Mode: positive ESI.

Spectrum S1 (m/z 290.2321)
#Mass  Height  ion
71.0495  9  C4H7O+
81.0701  8  C6H9+
85.0649  10  C5H9O+
93.0700  6  C7H9+ (loss of C8H23NO4)
99.0441  12  C5H7O2+ (loss of C10H25NO2)
107.0855  5  C8H11+ (loss of C7H21NO4)
109.0648  5  C7H9O+ (loss of C8H23NO3)
109.1013  43  C8H13+ (loss of C7H19NO4)
121.0649  8  C8H9O+ (loss of C7H23NO3)
121.1013  5
123.0805  13
123.1168  8  C9H15+ (loss of C6H17NO4)
125.0961  5
127.0755  8  C7H11O2+ (loss of C8H21NO2)
127.1118  55  C8H15O+ (loss of C7H17NO3)
133.1012  10
143.0944  5
149.1327  7  C11H17+ (loss of C4H15NO4)
151.1119  20  C10H15O+ (loss of C5H17NO3)
153.0912  5  C9H13O2+ (loss of C6H19NO2)
167.1434  6
173.1326  9  C13H17+ (loss of C2H15NO4)
191.1431  16  C13H19O+ (loss of C2H13NO3)
202.1078  6
209.1538  69  C13H21O2+ (loss of C2H11NO2)
217.1226  8
227.1644  100  C13H23O3+ (loss of C2H9NO)
228.1677  5
Annotation?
Likely formula C15H28O4 ([M+NH4]+, ion C15H32NO4+). RT = 151 s

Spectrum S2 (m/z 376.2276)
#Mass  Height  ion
56.0500  11  C3H6N+
69.0703  4
70.0655  12  C4H8N+
72.0811  9  C4H10N+
84.0810  5  C5H10N+
86.0966  97  C5H12N+
99.0441  3
104.0529  58  C4H10NS+
120.0808  8  C8H10N+
124.1123  12  C8H14N+
129.1022  4  C6H13N2O+
132.1020  5  C6H14NO2+
137.0598  5  C8H9O2+
169.1337  100  C9H17N2O+
170.1373  4
172.1156  9  C9H18NS+
215.1395  3
217.1373  92  C10H21N2OS+ (loss of C7H13NO3)
218.1410  4
245.1319  25  C11H21N2O2S+ (loss of C6H13NO2)
263.1423  23  C11H23N2O3S+ (loss of C6H11NO)
289.0979  7
302.1303  4
What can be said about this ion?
Likely formula C17H33N3O4S ([M+H]+, ion C17H34N3O4S+). A better scan would help confirm this. RT = 152 s

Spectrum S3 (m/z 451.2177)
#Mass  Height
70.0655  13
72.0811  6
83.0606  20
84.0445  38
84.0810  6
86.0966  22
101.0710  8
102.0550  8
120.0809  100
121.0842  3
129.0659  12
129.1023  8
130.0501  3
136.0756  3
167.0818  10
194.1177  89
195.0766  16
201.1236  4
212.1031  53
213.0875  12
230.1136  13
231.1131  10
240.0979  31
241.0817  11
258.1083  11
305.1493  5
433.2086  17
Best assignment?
Mass differences fit H2O to 433.2086. By mass alone: 129.0659 C5H9N2O2+, 120.0809 C8H10N+, 102.0550 C4H8NO2+, 101.0710 C4H9N2O+, 86.0966 C5H12N+, 84.0810 C5H10N+, 84.0445 C4H6NO+, 83.0606 C4H7N2+, 72.0811 C4H10N+, 70.0655 C4H8N+. Formula candidates: C21H31N4O7+ (100% of fragment height). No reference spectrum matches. RT = 152 s

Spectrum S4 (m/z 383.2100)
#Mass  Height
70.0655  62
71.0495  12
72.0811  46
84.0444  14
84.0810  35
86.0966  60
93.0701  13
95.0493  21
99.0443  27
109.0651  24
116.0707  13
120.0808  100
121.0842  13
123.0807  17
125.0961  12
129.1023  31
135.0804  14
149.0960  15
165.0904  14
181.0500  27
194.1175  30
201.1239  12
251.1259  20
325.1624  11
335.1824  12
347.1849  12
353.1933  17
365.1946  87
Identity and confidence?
By mass alone: 120.0808 C8H10N+, 116.0707 C5H10NO2+, 109.0651 C7H9O+, 99.0443 C5H7O2+, 93.0701 C7H9+, 86.0966 C5H12N+, 84.0810 C5H10N+, 84.0444 C4H6NO+, 72.0811 C4H10N+, 71.0495 C4H7O+, 70.0655 C4H8N+. No confident formula. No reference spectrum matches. RT = 153 s

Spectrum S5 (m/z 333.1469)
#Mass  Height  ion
86.0060  15  C3H4NS+
86.0966  9  C5H12N+
93.0700  10  C7H9+
95.0856  8  C7H11+
97.0108  16  C5H5S+
97.0648  6  C6H9O+
107.0854  6  C8H11+
109.1013  18  C8H13+
111.0806  6  C7H11O+
116.0166  11  C4H6NOS+
119.0855  11  C9H11+
137.0598  14  C8H9O2+ (loss of C6H16N2O3S)
137.0962  38  C9H13O+ (loss of C5H12N2O4S)
153.0913  7  C9H13O2+ (loss of C5H12N2O3S)
154.1227  16  C9H16NO+ (loss of C5H9NO4S)
162.0221  6  C5H8NO3S+ (loss of C9H17NO2)
167.0705  13  C9H11O3+ (loss of C5H14N2O2S)
169.0685  17  C9H13OS+ (loss of C5H12N2O4)
172.1335  16  C9H18NO2+ (loss of C5H7NO3S)
177.0733  6  C11H13S+ (loss of C3H12N2O5)
184.1330  13  C10H18NO2+ (loss of C4H7NO3S)
195.0839  15  C11H15OS+ (loss of C3H10N2O4)
212.1105  62  C11H18NOS+ (loss of C3H7NO4)
230.1205  35  C11H20NO2S+ (loss of C3H5NO3)
230.1394  29  C11H20NO4+ (loss of C3H5NOS)
240.1053  19  C12H18NO2S+ (loss of C2H7NO3)
298.1102  22  C14H20NO4S+ (loss of H2O + NH3)
333.1473  100  C14H25N2O5S+ (precursor)
Best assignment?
Likely formula C14H24N2O5S ([M+H]+, ion C14H25N2O5S+). Class: Carboxylic acids and derivatives. RT = 154 s.
Chance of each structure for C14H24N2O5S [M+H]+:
- O=C(O)CCCCCCCC1NC(C(=O)NCC(=O)O)CS1 (in silico), p=0.17
- not listed, p=0.83

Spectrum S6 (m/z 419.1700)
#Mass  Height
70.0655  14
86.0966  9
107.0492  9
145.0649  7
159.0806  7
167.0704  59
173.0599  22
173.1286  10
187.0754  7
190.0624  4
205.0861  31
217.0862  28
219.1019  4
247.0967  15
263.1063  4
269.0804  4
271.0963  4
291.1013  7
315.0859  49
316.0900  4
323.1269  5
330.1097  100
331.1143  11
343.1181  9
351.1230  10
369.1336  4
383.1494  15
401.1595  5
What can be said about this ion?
Mass differences fit 2 H2O to 383.1494. By mass alone: 86.0966 C5H12N+, 70.0655 C4H8N+. No confident formula. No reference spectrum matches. RT = 159 s

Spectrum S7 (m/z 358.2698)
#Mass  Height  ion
70.0656  4
72.0811  5  C4H10N+
84.0810  3
86.0966  100  C5H12N+
120.0810  4  C8H10N+
129.1023  5  C6H13N2O+
199.1806  53  C11H23N2O+ (loss of C7H13NO3)
227.1757  16  C12H23N2O2+ (loss of C6H13NO2)
245.1864  4
Which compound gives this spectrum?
Likely formula C18H35N3O4 ([M+H]+, ion C18H36N3O4+). RT = 161 s.
Chance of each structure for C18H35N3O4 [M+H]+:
- Leu-leu-leu, CC(C)CC(N)C(=O)NC(CC(C)C)C(=O)NC(CC(C)C)C(=O)O, p=0.15
- Ile-Ile-Ile, CCC(C)C(N)C(=O)NC(C(=O)NC(C(=O)O)C(C)CC)C(C)CC, p=0.04
- not listed, p=0.81

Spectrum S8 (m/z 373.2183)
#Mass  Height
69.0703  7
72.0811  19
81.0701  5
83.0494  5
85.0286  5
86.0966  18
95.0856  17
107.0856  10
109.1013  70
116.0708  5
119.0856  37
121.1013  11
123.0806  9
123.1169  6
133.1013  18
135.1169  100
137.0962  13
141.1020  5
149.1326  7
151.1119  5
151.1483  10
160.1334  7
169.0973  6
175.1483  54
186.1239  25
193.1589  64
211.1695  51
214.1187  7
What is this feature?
By mass alone: 151.1483 C11H19+, 149.1326 C11H17+, 135.1169 C10H15+, 123.1169 C9H15+, 119.0856 C9H11+, 109.1013 C8H13+, 107.0856 C8H11+, 95.0856 C7H11+, 86.0966 C5H12N+, 85.0286 C4H5O2+, 72.0811 C4H10N+, 69.0703 C5H9+. No confident formula. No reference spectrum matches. RT = 161 s

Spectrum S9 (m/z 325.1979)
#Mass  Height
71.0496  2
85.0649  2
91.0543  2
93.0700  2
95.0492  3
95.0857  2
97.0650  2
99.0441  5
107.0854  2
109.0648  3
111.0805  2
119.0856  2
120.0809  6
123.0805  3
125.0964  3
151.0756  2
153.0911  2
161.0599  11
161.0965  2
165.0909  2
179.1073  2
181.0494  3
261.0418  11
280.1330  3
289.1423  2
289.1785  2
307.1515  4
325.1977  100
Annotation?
Mass differences fit 2 H2O to 289.1785. By mass alone: 120.0809 C8H10N+, 119.0856 C9H11+, 107.0854 C8H11+, 97.0650 C6H9O+, 95.0857 C7H11+, 93.0700 C7H9+, 91.0543 C7H7+, 71.0496 C4H7O+. No confident formula. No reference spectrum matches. RT = 165 s

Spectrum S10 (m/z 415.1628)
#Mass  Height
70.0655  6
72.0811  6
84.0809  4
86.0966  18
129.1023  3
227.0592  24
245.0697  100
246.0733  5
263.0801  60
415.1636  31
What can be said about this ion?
By mass alone: 86.0966 C5H12N+, 72.0811 C4H10N+, 70.0655 C4H8N+. Formula candidates: C20H23N4O6+ (100% of fragment height). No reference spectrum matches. RT = 168 s

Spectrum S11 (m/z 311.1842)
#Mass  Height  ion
59.0496  23  C3H7O+
71.0495  16  C4H7O+
81.0701  16  C6H9+
93.0700  19  C7H9+
95.0856  30  C7H11+
97.0649  16  C6H9O+
99.0442  34  C5H7O2+
107.0856  29  C8H11+
109.0648  23  C7H9O+
109.1013  21  C8H13+
111.0805  19  C7H11O+
119.0857  16  C9H11+ (loss of C8H16O5)
121.1013  24
123.0805  30
125.0598  64  C7H9O2+ (loss of C10H18O3)
125.0962  39
133.1013  17
135.0805  17  C9H11O+ (loss of C8H16O4)
135.1168  14  C10H15+ (loss of C7H12O5)
149.0961  17  C10H13O+ (loss of C7H14O4)
153.0910  17  C9H13O2+ (loss of C8H14O3)
163.1118  28  C11H15O+ (loss of C6H12O4)
181.1224  23  C11H17O2+ (loss of C6H10O3)
209.1174  100  C12H17O3+ (loss of C5H10O2)
233.1539  16  C15H21O2+ (loss of C2H6O3)
275.1644  22  C17H23O3+ (loss of 2 H2O)
293.1745  30  C17H25O4+ (loss of H2O)
311.1832  32  C17H27O5+ (precursor)
What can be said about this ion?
Best ion formula, uncertain: C17H27O5+. A better scan would help confirm this. RT = 169 s

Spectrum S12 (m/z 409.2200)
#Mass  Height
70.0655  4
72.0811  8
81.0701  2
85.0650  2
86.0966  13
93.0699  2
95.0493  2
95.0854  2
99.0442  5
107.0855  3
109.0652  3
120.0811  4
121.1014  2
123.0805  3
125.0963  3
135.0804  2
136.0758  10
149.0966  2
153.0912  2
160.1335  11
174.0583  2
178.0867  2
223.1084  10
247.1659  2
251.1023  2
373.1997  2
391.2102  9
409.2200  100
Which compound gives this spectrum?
Mass differences fit H2O to 391.2102, 2 H2O to 373.1997, C6H10O5 to 247.1659. By mass alone: 160.1335 C8H18NO2+, 149.0966 C10H13O+, 120.0811 C8H10N+, 109.0652 C7H9O+, 107.0855 C8H11+, 95.0854 C7H11+, 93.0699 C7H9+, 86.0966 C5H12N+, 85.0650 C5H9O+, 81.0701 C6H9+, 72.0811 C4H10N+, 70.0655 C4H8N+. Formula candidates: C17H33N2O9+ (96% of fragment height). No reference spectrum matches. RT = 169 s

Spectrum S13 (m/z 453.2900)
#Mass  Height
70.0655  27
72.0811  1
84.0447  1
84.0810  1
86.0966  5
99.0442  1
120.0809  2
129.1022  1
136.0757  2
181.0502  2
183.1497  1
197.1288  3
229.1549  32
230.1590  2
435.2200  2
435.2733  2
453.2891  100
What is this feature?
By mass alone: 120.0809 C8H10N+, 86.0966 C5H12N+, 70.0655 C4H8N+. No confident formula. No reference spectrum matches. RT = 172 s

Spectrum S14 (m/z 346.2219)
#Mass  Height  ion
81.0701  4  C6H9+
95.0855  5  C7H11+
99.0441  8  C5H7O2+
105.0699  4  C8H9+
107.0857  6  C8H11+
109.0650  6  C7H9O+
123.0805  5
125.0962  7
127.0754  8  C7H11O2+
131.0492  10  C9H7O+
133.0648  21  C9H9O+
135.0805  10  C9H11O+
137.0598  100  C8H9O2+
138.0632  19
143.1067  5  C8H15O2+
149.0962  7  C10H13O+ (loss of C7H19NO5)
151.0755  8  C9H11O2+ (loss of C8H21NO4)
155.1069  5  C9H15O2+ (loss of C8H17NO4)
163.0755  44  C10H11O2+ (loss of C7H21NO4)
164.0789  9
167.1069  8  C10H15O2+ (loss of C7H17NO4)
181.0497  7  C9H9O4+ (loss of C8H23NO2)
182.0531  5
183.0546  5
293.1745  14  C17H25O4+ (loss of 2 H2O + NH3)
293.2108  5
311.1851  9  C17H27O5+ (loss of H2O + NH3)
329.1961  9  C17H29O6+ (loss of NH3)
What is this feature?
Likely formula C17H28O6 ([M+NH4]+, ion C17H32NO6+). RT = 173 s

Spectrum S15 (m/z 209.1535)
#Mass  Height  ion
55.0184  25  C3H3O+ (loss of C10H18O)
71.0495  68  C4H7O+ (loss of C9H14O)
81.0701  27  C6H9+ (loss of C7H12O2)
84.9598  33
93.0700  43  C7H9+ (loss of C6H12O2)
99.0441  70  C5H7O2+ (loss of C8H14)
105.0700  65  C8H9+ (loss of C5H12O2)
107.0856  49  C8H11+ (loss of C5H10O2)
109.0648  87  C7H9O+ (loss of C6H12O)
119.0856  91  C9H11+ (loss of C4H10O2)
121.0648  46  C8H9O+ (loss of C5H12O)
121.1012  36
123.0805  64
123.1168  54  C9H15+ (loss of C4H6O2)
131.0856  57  C10H11+ (loss of C3H10O2)
133.1012  74
145.1012  88  C11H13+ (loss of C2H8O2)
147.1169  29  C11H15+ (loss of C2H6O2)
149.0599  63
149.0962  55  C10H13O+ (loss of C3H8O)
151.0755  60  C9H11O2+ (loss of C4H10)
151.1118  58  C10H15O+ (loss of C3H6O)
163.1118  73  C11H15O+ (loss of C2H6O)
173.1326  48  C13H17+ (loss of 2 H2O)
177.0546  42
191.1067  100
191.1431  30  C13H19O+ (loss of H2O)
209.1535  26  C13H21O2+ (precursor)
What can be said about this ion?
Likely formula C13H20O2 ([M+H]+, ion C13H21O2+). RT = 174 s.
Chance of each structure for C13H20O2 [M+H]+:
- CC(=O)C=CC12OC1(C)CCCC2(C)C, p=0.04
- CC(=O)C=CC1C(C)=CC(O)CC1(C)C, p=0.04
- CC(=O)C=CC1C(C)=CCC(O)C1(C)C, p=0.04
- not listed, p=0.88

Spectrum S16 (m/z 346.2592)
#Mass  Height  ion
71.0495  33  C4H7O+
93.0701  28  C7H9+
95.0857  28  C7H11+
99.0442  69  C5H7O2+
107.0856  45  C8H11+
123.0806  27
125.0962  38
127.0755  67  C7H11O2+
135.0805  29  C9H11O+
137.0598  100  C8H9O2+
143.1068  50  C8H15O2+
147.1169  27  C11H15+ (loss of C7H21NO5)
149.0963  31  C10H13O+ (loss of C8H23NO4)
153.0912  45  C9H13O2+ (loss of C9H23NO3)
163.0756  40  C10H11O2+ (loss of C8H25NO3)
167.1068  36  C10H15O2+ (loss of C8H21NO3)
171.1169  34  C13H15+ (loss of C5H21NO5)
175.1482  40  C13H19+ (loss of C5H17NO5)
188.0706  30
193.1588  54
211.1328  29
257.1900  33  C18H25O+ (loss of H11NO4)
275.2003  58  C18H27O2+ (loss of H9NO3)
293.1744  45
293.2109  54  C18H29O3+ (loss of 2 H2O + NH3)
311.1847  28
311.2215  28  C18H31O4+ (loss of H2O + NH3)
329.1963  35
Annotation?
Likely formula C18H32O5 ([M+NH4]+, ion C18H36NO5+). RT = 175 s

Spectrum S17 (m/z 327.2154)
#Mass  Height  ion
59.0497  100  C3H7O+
71.0495  23  C4H7O+
81.0701  17  C6H9+
83.0493  16  C5H7O+
85.0649  21  C5H9O+
93.0700  25  C7H9+
95.0492  19  C6H7O+
95.0856  19  C7H11+
99.0442  41  C5H7O2+
101.0598  12  C5H9O2+
105.0699  14  C8H9+
107.0856  42  C8H11+
109.0649  30  C7H9O+
119.0856  13  C9H11+
121.1011  15
123.0806  23
125.0962  45
127.0754  14  C7H11O2+
133.0649  13  C9H9O+ (loss of C9H22O4)
133.1013  15
135.0804  17  C9H11O+ (loss of C9H20O4)
137.0598  29  C8H9O2+ (loss of C10H22O3)
143.1068  15  C8H15O2+ (loss of C10H16O3)
145.1013  13  C11H13+ (loss of C7H18O5)
153.0911  12  C9H13O2+ (loss of C9H18O3)
163.0754  24  C10H11O2+ (loss of C8H20O3)
163.1118  17  C11H15O+ (loss of C7H16O4)
291.1954  19  C18H27O3+ (loss of 2 H2O)
What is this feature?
Likely formula C18H30O5 ([M+H]+, ion C18H31O5+). RT = 176 s

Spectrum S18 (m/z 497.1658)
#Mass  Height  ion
81.0337  4
85.0286  3
125.0599  5  C7H9O2+
151.0392  100  C8H7O3+
153.0548  6  C8H9O3+
169.0497  14  C8H9O4+
185.0810  16  C9H13O4+
275.0913  3
295.0807  7  C14H15O7+
What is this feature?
Tentatively COc1cc(C(=O)OCC2OC(Oc3cc(OC)c(OC)c(OC)c3)C(O)C(O)C2O)ccc1O or a related isomer (C23H28O12, [M+H]+). Class: Tannins. RT = 177 s.
Chance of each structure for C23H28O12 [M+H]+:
- COc1cc(C(=O)OCC2OC(Oc3cc(OC)c(OC)c(OC)c3)C(O)C(O)C2O)ccc1O, p=0.53
- not listed, p=0.47

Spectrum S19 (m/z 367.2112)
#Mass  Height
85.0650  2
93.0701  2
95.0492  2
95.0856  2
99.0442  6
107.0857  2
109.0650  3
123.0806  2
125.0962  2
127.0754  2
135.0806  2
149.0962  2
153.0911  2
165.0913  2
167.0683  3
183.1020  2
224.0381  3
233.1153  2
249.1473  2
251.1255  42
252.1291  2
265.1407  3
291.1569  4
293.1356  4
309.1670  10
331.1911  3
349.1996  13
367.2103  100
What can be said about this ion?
Reads as magnesium adduct ion (MgC16H36O5Cl+). RT = 178 s

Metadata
Sample origin: Homo sapiens
Acquired on: Q Exactive
Extract: ethanol-water (9:1)
Material: vagina
Clinical group: healthy
Method: C18 positive ESI, Q Exactive
Title: Amerindians UrbanizationGradient
